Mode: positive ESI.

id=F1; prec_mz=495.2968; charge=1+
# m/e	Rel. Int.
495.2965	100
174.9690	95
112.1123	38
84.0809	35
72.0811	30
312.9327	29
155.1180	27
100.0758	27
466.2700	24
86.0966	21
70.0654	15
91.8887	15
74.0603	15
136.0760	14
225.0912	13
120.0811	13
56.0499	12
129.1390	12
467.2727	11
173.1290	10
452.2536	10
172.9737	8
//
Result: Likely formula C28H38N4O4 ([M+H]+, ion C28H39N4O4+). This scan alone may not settle the call. (p = 0.87). RT 143 s.
Peaks:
- m/z 56.0499 C3H6N+
- m/z 70.0654 C4H8N+
- m/z 72.0811 C4H10N+
- m/z 74.0603 C3H8NO+
- m/z 84.0809 C5H10N+
- m/z 86.0966 C5H12N+
- m/z 100.0758 C5H10NO+
- m/z 112.1123 C7H14N+
- m/z 120.0811 C8H10N+
- m/z 129.1390 C7H17N2+
- m/z 136.0760 C8H10NO+
- m/z 155.1180 C8H15N2O+
- m/z 173.1290 C8H17N2O2+
- m/z 225.0912 C15H13O2+
- m/z 452.2536 C26H34N3O4+ (loss of C2H5N)
- m/z 466.2700 C27H36N3O4+ (loss of CH3N)
- m/z 495.2965 C28H39N4O4+ precursor
Structure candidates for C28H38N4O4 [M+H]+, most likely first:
- O=C1CC2NCCCNCCCCN(CCCN1)C(=O)CCc1ccc(O)c(c1)Oc1ccc2cc1 (in silico), p=0.10
- O=C1CC(c2ccc(O)cc2)NCCCNCCCCN(C(=O)C=Cc2ccc(O)cc2)CCCN1, p=0.03
- other, p=0.87

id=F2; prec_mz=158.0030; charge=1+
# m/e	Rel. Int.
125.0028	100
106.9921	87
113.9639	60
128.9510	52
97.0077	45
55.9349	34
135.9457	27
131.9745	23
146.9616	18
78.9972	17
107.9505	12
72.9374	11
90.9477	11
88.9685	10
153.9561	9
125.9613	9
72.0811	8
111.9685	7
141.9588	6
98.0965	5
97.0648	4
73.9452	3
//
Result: Probably not a sample metabolite as such: iron adduct ion, FeC5H10O2+. This scan alone may not settle the call. (p = 0.95). RT 133 s.

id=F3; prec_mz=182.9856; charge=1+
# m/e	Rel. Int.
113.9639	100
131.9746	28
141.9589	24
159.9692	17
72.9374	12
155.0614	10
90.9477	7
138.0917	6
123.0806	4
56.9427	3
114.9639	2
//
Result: Reads as inorganic or metal-containing ion. (p = 0.80). RT 139 s.

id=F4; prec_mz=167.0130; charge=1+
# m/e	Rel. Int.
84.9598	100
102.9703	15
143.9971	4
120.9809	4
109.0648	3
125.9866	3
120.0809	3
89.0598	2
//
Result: Reads as inorganic or metal-containing ion. (p = 0.80). RT 122 s.

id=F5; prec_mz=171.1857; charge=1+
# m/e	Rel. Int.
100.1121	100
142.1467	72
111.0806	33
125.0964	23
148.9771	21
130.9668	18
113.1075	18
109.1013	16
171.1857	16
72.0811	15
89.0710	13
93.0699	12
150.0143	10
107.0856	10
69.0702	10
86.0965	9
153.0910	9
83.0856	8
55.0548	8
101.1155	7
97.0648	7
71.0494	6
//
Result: Likely formula C10H22N2 ([M+H]+, ion C10H23N2+). (p = 0.84). RT 143 s.
Peaks:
- m/z 55.0548 C4H7+
- m/z 69.0702 C5H9+
- m/z 72.0811 C4H10N+ (loss of C6H13N)
- m/z 83.0856 C6H11+ (loss of C4H12N2)
- m/z 86.0965 C5H12N+ (loss of C5H11N)
- m/z 93.0699 C7H9+ (loss of C3H14N2)
- m/z 100.1121 C6H14N+ (loss of C4H9N)
- m/z 113.1075 C6H13N2+ (loss of C4H10)
- m/z 171.1857 C10H23N2+ precursor

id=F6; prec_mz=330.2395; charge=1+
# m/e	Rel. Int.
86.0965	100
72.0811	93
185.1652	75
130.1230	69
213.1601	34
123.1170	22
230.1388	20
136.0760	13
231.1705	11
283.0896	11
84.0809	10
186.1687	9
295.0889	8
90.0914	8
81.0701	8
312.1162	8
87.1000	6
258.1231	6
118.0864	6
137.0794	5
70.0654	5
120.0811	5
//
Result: Likely formula C16H31N3O4 ([M+H]+, ion C16H32N3O4+). (p = 0.95). RT 142 s.
Peaks:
- m/z 70.0654 C4H8N+
- m/z 72.0811 C4H10N+
- m/z 81.0701 C6H9+
- m/z 84.0809 C5H10N+
- m/z 86.0965 C5H12N+
- m/z 90.0914 C4H12NO+
- m/z 118.0864 C5H12NO2+
- m/z 120.0811 C8H10N+
- m/z 123.1170 C9H15+
- m/z 130.1230 C7H16NO+
- m/z 136.0760 C8H10NO+
- m/z 185.1652 C10H21N2O+
- m/z 213.1601 C11H21N2O2+
- m/z 230.1388 C11H20NO4+
- m/z 231.1705 C11H23N2O3+ (loss of C5H9NO)
Structure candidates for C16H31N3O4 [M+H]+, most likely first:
- Leu-Val-Val, CC(C)CC(N)C(=O)NC(C(=O)NC(C(=O)O)C(C)C)C(C)C, p=0.11
- Ile-Val-Val, CCC(C)C(N)C(=O)NC(C(=O)NC(C(=O)O)C(C)C)C(C)C, p=0.05
- Val-Ile-Val, CCC(C)C(NC(=O)C(N)C(C)C)C(=O)NC(C(=O)O)C(C)C, p=0.05
- Val-Leu-Val, CC(C)CC(NC(=O)C(N)C(C)C)C(=O)NC(C(=O)O)C(C)C, p=0.03
- other, p=0.76

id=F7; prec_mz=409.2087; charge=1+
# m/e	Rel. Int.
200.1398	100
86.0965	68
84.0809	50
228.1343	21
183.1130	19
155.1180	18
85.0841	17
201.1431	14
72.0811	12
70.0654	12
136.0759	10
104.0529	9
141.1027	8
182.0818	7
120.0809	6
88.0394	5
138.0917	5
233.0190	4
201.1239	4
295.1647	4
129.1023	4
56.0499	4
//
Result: [M+H]+ of C19H28N4O6; a weak lead is Asn-Ile-Tyr, CCC(C)C(NC(=O)C(N)CC(N)=O)C(=O)NC(Cc1ccc(O)cc1)C(=O)O or something close to it. (p = 0.52). RT 134 s.
Peaks:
- m/z 70.0654 C4H8N+
- m/z 72.0811 C4H10N+
- m/z 84.0809 C5H10N+
- m/z 86.0965 C5H12N+
- m/z 88.0394 C3H6NO2+
- m/z 120.0809 C8H10N+
- m/z 129.1023 C6H13N2O+
- m/z 136.0759 C8H10NO+
- m/z 138.0917 C8H12NO+
- m/z 141.1027 C7H13N2O+
- m/z 155.1180 C8H15N2O+
- m/z 182.0818 C9H12NO3+
- m/z 183.1130 C9H15N2O2+
- m/z 200.1398 C9H18N3O2+
- m/z 201.1239 C9H17N2O3+
- m/z 228.1343 C10H18N3O3+
- m/z 295.1647 C15H23N2O4+
Structure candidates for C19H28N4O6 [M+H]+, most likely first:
- Asn-Ile-Tyr, CCC(C)C(NC(=O)C(N)CC(N)=O)C(=O)NC(Cc1ccc(O)cc1)C(=O)O, p=0.17
- Asn-Leu-Tyr, CC(C)CC(NC(=O)C(N)CC(N)=O)C(=O)NC(Cc1ccc(O)cc1)C(=O)O, p=0.04
- Ile-Asn-Tyr, CCC(C)C(N)C(=O)NC(CC(N)=O)C(=O)NC(Cc1ccc(O)cc1)C(=O)O, p=0.04
- other, p=0.75

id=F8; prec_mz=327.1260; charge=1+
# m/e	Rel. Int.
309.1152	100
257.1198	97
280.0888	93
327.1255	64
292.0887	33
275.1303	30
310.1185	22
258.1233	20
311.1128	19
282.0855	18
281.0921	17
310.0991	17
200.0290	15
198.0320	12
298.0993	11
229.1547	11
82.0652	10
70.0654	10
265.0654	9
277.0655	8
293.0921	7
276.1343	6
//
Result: [M+H]+ of C19H19ClN2O; a weak lead is OC1Cc2cccnc2C(=C2CCNCC2)c2ccc(Cl)cc21 or something close to it. Class: Benzazepines. (p = 0.51). RT 135 s.
Peaks:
- m/z 70.0654 C4H8N+
- m/z 82.0652 C5H8N+
- m/z 257.1198 C19H15N+•
- m/z 280.0888 C18H15ClN+ (loss of CH5NO)
- m/z 292.0887 C19H15ClN+ (loss of H2O + NH3)
- m/z 298.0993 C18H17ClNO+ (loss of CH3N)
- m/z 309.1152 C19H18ClN2+ (loss of H2O)
- m/z 310.0991 C19H17ClNO+ (loss of NH3)
- m/z 327.1255 C19H20ClN2O+ precursor
Structure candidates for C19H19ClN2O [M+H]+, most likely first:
- OC1Cc2cccnc2C(=C2CCNCC2)c2ccc(Cl)cc21, p=0.11
- OC1Cc2cc(Cl)ccc2C(=C2CCNCC2)c2ncccc21, p=0.09
- [O-][n+]1cccc2c1C(=C1CCNCC1)c1ccc(Cl)cc1CC2, p=0.04
- OC1(C2CCNCC2)c2ccc(Cl)cc2C=Cc2cccnc21, p=0.03
- other, p=0.73

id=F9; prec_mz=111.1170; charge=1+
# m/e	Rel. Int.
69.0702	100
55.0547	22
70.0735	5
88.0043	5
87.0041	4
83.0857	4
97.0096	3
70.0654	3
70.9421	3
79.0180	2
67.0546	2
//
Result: Likely formula C8H16O ([M+H-H2O]+, ion C8H15+). This scan alone may not settle the call. (p = 0.85). RT 134 s.
Peaks:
- m/z 55.0547 C4H7+ (loss of C4H8)
- m/z 69.0702 C5H9+ (loss of C3H6)
Structure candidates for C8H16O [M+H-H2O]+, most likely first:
- 1-Octen-3-ol, C=CC(O)CCCCC, p=0.22
- other, p=0.78

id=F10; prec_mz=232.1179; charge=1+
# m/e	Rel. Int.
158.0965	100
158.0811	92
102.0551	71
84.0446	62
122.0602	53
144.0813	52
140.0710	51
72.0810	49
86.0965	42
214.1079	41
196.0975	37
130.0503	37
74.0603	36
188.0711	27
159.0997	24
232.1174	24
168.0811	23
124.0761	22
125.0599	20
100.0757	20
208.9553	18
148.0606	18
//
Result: Likely formula C10H17NO5 ([M+H]+, ion C10H18NO5+). (p = 0.78). RT 121 s.
Peaks:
- m/z 72.0810 C4H10N+
- m/z 74.0603 C3H8NO+
- m/z 84.0446 C4H6NO+
- m/z 86.0965 C5H12N+
- m/z 100.0757 C5H10NO+
- m/z 102.0551 C4H8NO2+
- m/z 122.0602 C7H8NO+
- m/z 124.0761 C7H10NO+
- m/z 125.0599 C7H9O2+
- m/z 130.0503 C5H8NO3+
- m/z 140.0710 C7H10NO2+ (loss of C3H8O3)
- m/z 148.0606 C5H10NO4+ (loss of C5H8O)
- m/z 158.0811 C7H12NO3+ (loss of C3H6O2)
- m/z 196.0975 C10H14NO3+ (loss of 2 H2O)
- m/z 214.1079 C10H16NO4+ (loss of H2O)
- m/z 232.1174 C10H18NO5+ precursor
Structure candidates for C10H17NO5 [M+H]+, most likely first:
- CC(C)CC(=O)NC(CCC(=O)O)C(=O)O, p=0.07
- 2-(2-methylbutanoylamino)pentanedioic acid, CCC(C)C(=O)NC(CCC(=O)O)C(=O)O, p=0.04
- other, p=0.89

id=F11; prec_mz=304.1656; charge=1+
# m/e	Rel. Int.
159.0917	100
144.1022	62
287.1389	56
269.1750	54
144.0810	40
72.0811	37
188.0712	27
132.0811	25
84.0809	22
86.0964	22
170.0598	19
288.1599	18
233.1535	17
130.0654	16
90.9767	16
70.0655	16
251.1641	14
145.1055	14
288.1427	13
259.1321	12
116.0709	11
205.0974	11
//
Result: [M+H]+ of C16H21N3O3; a weak lead is Val-trp, CC(C)C(N)C(=O)NC(Cc1c[nH]c2ccccc12)C(=O)O or something close to it. Class: Carboxylic acids and derivatives. (p = 0.68). RT 139 s.
Peaks:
- m/z 70.0655 C4H8N+
- m/z 72.0811 C4H10N+
- m/z 84.0809 C5H10N+
- m/z 86.0964 C5H12N+
- m/z 116.0709 C5H10NO2+
- m/z 130.0654 C9H8N+
- m/z 132.0811 C9H10N+
- m/z 144.0810 C10H10N+
- m/z 144.1022 C7H14NO2+
- m/z 159.0917 C10H11N2+
- m/z 170.0598 C11H8NO+
- m/z 188.0712 C11H10NO2+
- m/z 205.0974 C11H13N2O2+ (loss of C5H9NO)
- m/z 233.1535 C15H21O2+ (loss of CHN3O)
- m/z 251.1641 C13H21N3O2+•
- m/z 259.1321 C14H17N3O2+•
- m/z 287.1389 C16H19N2O3+ (loss of NH3)
Structure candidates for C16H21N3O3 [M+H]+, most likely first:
- Val-trp, CC(C)C(N)C(=O)NC(Cc1c[nH]c2ccccc12)C(=O)O, p=0.68
- tryptophylvaline, CC(C)C(NC(=O)C(N)Cc1c[nH]c2ccccc12)C(=O)O, p=0.04
- 2-(2-aminopentanoylamino)-3-(1H-indol-3-yl)propanoic acid, CCCC(N)C(=O)NC(Cc1c[nH]c2ccccc12)C(=O)O, p=0.03
- other, p=0.25

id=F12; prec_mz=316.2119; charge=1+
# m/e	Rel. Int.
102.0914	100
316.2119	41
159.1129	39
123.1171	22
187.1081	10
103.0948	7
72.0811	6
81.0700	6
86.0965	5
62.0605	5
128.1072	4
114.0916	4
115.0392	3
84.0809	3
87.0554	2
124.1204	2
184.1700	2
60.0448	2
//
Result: Likely formula C16H29NO5 ([M+H]+, ion C16H30NO5+). This scan alone may not settle the call. (p = 0.85). RT 124 s.
Peaks:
- m/z 62.0605 C2H8NO+
- m/z 72.0811 C4H10N+
- m/z 81.0700 C6H9+
- m/z 86.0965 C5H12N+
- m/z 102.0914 C5H12NO+
- m/z 123.1171 C9H15+
- m/z 316.2119 C16H30NO5+ precursor
Structure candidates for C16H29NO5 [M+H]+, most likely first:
- COC(=O)CCC(=O)OCCN1C(C)(C)CC(O)CC1(C)C, p=0.09
- CC1(C)CC(OC(=O)CCCC(=O)O)CC(C)(C)N1CCO (in silico), p=0.03
- other, p=0.88

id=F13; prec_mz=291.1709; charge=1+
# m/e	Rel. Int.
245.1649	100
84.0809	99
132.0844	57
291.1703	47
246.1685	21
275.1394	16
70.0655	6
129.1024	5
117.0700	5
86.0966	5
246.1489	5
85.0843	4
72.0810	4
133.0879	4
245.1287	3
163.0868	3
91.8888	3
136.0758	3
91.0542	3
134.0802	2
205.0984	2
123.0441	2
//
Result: Likely formula C16H22N2O3 ([M+H]+, ion C16H23N2O3+). (p = 0.85). RT 131 s.
Peaks:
- m/z 70.0655 C4H8N+
- m/z 72.0810 C4H10N+
- m/z 84.0809 C5H10N+
- m/z 86.0966 C5H12N+
- m/z 117.0700 C9H9+
- m/z 129.1024 C6H13N2O+
- m/z 245.1649 C15H21N2O+ (loss of CH2O2)
- m/z 246.1489 C15H20NO2+ (loss of CH3NO)
- m/z 275.1394 C15H19N2O3+ (loss of CH4)
- m/z 291.1703 C16H23N2O3+ precursor
Structure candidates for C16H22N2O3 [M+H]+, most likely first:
- O=C(O)C(CCc1ccccc1)NC1CCCCNC1=O (in silico), p=0.15
- other, p=0.85

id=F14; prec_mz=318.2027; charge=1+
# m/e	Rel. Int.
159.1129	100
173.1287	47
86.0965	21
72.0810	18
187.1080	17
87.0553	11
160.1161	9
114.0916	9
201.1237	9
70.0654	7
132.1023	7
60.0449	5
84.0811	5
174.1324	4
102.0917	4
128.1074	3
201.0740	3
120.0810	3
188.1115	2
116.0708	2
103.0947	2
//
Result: [M+H]+ of C14H27N3O5; a weak lead is Ser-Val-Leu, CC(C)CC(NC(=O)C(NC(=O)C(N)CO)C(C)C)C(=O)O or something close to it. Class: Carboxylic acids and derivatives. (p = 0.52). RT 129 s.
Peaks:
- m/z 60.0449 C2H6NO+
- m/z 70.0654 C4H8N+
- m/z 72.0810 C4H10N+
- m/z 84.0811 C5H10N+
- m/z 86.0965 C5H12N+
- m/z 87.0553 C3H7N2O+
- m/z 114.0916 C6H12NO+
- m/z 132.1023 C6H14NO2+
- m/z 159.1129 C7H15N2O2+
- m/z 173.1287 C8H17N2O2+
- m/z 187.1080 C8H15N2O3+
- m/z 201.1237 C9H17N2O3+
Structure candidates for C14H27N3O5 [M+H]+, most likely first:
- Ser-Val-Ile, CCC(C)C(NC(=O)C(NC(=O)C(N)CO)C(C)C)C(=O)O, p=0.20
- Ser-Val-Leu, CC(C)CC(NC(=O)C(NC(=O)C(N)CO)C(C)C)C(=O)O, p=0.15
- Ser-Leu-Val, CC(C)CC(NC(=O)C(N)CO)C(=O)NC(C(=O)O)C(C)C, p=0.07
- other, p=0.58

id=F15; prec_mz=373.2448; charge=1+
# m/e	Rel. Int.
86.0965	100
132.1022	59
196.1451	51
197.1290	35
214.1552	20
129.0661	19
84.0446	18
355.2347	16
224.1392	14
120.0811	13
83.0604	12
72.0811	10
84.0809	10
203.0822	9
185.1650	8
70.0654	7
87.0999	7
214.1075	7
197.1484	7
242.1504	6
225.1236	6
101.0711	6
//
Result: [M+H]+ of C17H32N4O5; a weak lead is Gln-Leu-Ile, CCC(C)C(NC(=O)C(CC(C)C)NC(=O)C(N)CCC(N)=O)C(=O)O or something close to it. (p = 0.52). RT 143 s.
Peaks:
- m/z 70.0654 C4H8N+
- m/z 72.0811 C4H10N+
- m/z 83.0604 C4H7N2+
- m/z 84.0446 C4H6NO+
- m/z 84.0809 C5H10N+
- m/z 86.0965 C5H12N+
- m/z 101.0711 C4H9N2O+
- m/z 120.0811 C8H10N+
- m/z 129.0661 C5H9N2O2+
- m/z 132.1022 C6H14NO2+
- m/z 185.1650 C10H21N2O+
- m/z 196.1451 C10H18N3O+
- m/z 197.1290 C10H17N2O2+
- m/z 203.0822 C11H11N2O2+
- m/z 214.1075 C10H16NO4+
- m/z 214.1552 C10H20N3O2+
- m/z 224.1392 C11H18N3O2+
- m/z 225.1236 C11H17N2O3+
- m/z 242.1504 C11H20N3O3+
- m/z 355.2347 C17H31N4O4+ (loss of H2O)
Structure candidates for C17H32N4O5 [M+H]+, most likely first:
- Gln-Ile-Leu, CCC(C)C(NC(=O)C(N)CCC(N)=O)C(=O)NC(CC(C)C)C(=O)O, p=0.08
- Gln-Leu-Ile, CCC(C)C(NC(=O)C(CC(C)C)NC(=O)C(N)CCC(N)=O)C(=O)O, p=0.05
- Gln-Leu-Leu, CC(C)CC(NC(=O)C(CC(C)C)NC(=O)C(N)CCC(N)=O)C(=O)O, p=0.05
- other, p=0.82

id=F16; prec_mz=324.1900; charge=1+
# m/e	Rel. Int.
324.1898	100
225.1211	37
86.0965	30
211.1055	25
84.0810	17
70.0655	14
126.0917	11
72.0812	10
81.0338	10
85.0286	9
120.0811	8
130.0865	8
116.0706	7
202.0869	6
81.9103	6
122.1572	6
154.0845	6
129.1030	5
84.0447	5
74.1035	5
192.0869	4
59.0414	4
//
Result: Likely formula C14H27N3O4 ([M+Na]+, ion C14H27N3NaO4+). (p = 0.76). RT 131 s.
Peaks:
- m/z 70.0655 C4H8N+
- m/z 72.0812 C4H10N+
- m/z 81.0338 C5H5O+
- m/z 84.0447 C4H6NO+
- m/z 84.0810 C5H10N+
- m/z 85.0286 C4H5O2+
- m/z 86.0965 C5H12N+
- m/z 116.0706 C5H10NO2+
- m/z 120.0811 C8H10N+
- m/z 126.0917 C7H12NO+
- m/z 129.1030 C6H13N2O+
- m/z 130.0865 C6H12NO2+
- m/z 154.0845 C6H13NNaO2+
- m/z 211.1055 C8H16N2NaO3+
- m/z 225.1211 C9H18N2NaO3+ (loss of C5H9NO)
- m/z 324.1898 C14H27N3NaO4+ precursor

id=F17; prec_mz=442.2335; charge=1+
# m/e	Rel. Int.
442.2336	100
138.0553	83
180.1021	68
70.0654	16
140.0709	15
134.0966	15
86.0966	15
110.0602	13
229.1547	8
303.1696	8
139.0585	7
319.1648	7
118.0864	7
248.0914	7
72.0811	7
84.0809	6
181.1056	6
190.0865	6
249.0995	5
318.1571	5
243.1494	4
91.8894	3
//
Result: Ion formula probably C24H32N3O5+. This ion alone may not settle the call. (p = 0.71). RT 143 s.
Peaks:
- m/z 70.0654 C4H8N+
- m/z 72.0811 C4H10N+
- m/z 84.0809 C5H10N+
- m/z 86.0966 C5H12N+
- m/z 110.0602 C6H8NO+
- m/z 118.0864 C5H12NO2+
- m/z 134.0966 C9H12N+
- m/z 138.0553 C7H8NO2+
- m/z 140.0709 C7H10NO2+
- m/z 180.1021 C10H14NO2+
- m/z 190.0865 C11H12NO2+
- m/z 229.1547 C11H21N2O3+
- m/z 243.1494 C15H19N2O+
- m/z 248.0914 C13H14NO4+
- m/z 319.1648 C17H23N2O4+
- m/z 442.2336 C24H32N3O5+ precursor

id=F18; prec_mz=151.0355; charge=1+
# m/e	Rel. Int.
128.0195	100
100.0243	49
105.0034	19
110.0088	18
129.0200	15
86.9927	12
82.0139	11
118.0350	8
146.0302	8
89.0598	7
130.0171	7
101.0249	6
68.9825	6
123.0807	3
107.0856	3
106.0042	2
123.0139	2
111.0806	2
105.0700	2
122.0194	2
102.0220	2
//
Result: Probably not a sample metabolite as such: magnesium adduct ion, MgC5H7N2O2+. (p = 0.79). RT 138 s.

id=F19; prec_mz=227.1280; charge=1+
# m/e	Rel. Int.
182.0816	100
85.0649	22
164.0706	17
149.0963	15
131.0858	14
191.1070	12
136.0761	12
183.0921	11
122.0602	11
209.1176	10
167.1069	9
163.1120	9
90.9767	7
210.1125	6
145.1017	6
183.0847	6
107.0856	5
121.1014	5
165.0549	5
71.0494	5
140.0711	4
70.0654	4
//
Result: Ion formula probably C12H19O4+. Much of the strong signal is not assigned to this ion. RT 140 s.

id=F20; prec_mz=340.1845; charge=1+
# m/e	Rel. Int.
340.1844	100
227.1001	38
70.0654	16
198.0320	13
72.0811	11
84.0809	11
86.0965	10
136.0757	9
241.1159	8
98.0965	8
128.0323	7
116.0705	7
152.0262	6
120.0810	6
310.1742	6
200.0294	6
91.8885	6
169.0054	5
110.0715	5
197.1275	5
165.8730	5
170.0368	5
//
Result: Likely formula C14H27N3O5 ([M+Na]+, ion C14H27N3NaO5+). This scan alone may not settle the call. (p = 0.75). RT 128 s.
Peaks:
- m/z 70.0654 C4H8N+
- m/z 72.0811 C4H10N+
- m/z 84.0809 C5H10N+
- m/z 86.0965 C5H12N+
- m/z 98.0965 C6H12N+
- m/z 110.0715 C5H8N3+
- m/z 116.0705 C5H10NO2+
- m/z 120.0810 C8H10N+
- m/z 128.0323 C3H7NNaO3+
- m/z 136.0757 C8H10NO+
- m/z 170.0368 C11H6O2+•
- m/z 227.1001 C8H16N2NaO4+
- m/z 241.1159 C9H18N2NaO4+ (loss of C5H9NO)
- m/z 310.1742 C13H25N3NaO4+ (loss of CH2O)
- m/z 340.1844 C14H27N3NaO5+ precursor

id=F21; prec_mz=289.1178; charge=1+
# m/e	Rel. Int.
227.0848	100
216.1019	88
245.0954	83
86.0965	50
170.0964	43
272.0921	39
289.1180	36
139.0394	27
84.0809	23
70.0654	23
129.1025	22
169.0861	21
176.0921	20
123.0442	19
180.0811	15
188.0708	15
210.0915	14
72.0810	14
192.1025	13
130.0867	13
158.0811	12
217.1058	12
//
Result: Likely formula C15H16N2O4 ([M+H]+, ion C15H17N2O4+). Class: Harmala alkaloids. (p = 0.92). RT 141 s.
Peaks:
- m/z 70.0654 C4H8N+
- m/z 72.0810 C4H10N+
- m/z 84.0809 C5H10N+
- m/z 86.0965 C5H12N+
- m/z 123.0442 C7H7O2+
- m/z 130.0867 C6H12NO2+
- m/z 139.0394 C7H7O3+
- m/z 158.0811 C7H12NO3+
- m/z 169.0861 C9H13O3+
- m/z 170.0964 C12H12N+
- m/z 180.0811 C13H10N+
- m/z 188.0708 C11H10NO2+
- m/z 192.1025 C11H14NO2+ (loss of C4H3NO2)
- m/z 210.0915 C14H12NO+ (loss of CH5NO3)
- m/z 216.1019 C13H14NO2+ (loss of C2H3NO2)
- m/z 272.0921 C15H14NO4+ (loss of NH3)
- m/z 289.1180 C15H17N2O4+ precursor
Structure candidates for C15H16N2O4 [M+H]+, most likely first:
- O=C(O)CCC1NC(C(=O)O)Cc2c1[nH]c1ccccc21, p=0.50
- O=C(O)CCC1(C(=O)O)NCCc2c1[nH]c1ccccc21, p=0.05
- other, p=0.45

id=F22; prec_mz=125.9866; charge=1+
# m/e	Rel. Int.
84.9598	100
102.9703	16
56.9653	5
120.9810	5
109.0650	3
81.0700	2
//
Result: Probably not a sample metabolite as such: calcium adduct ion, CaC3H4NO2+. (p = 0.65). RT 137 s.
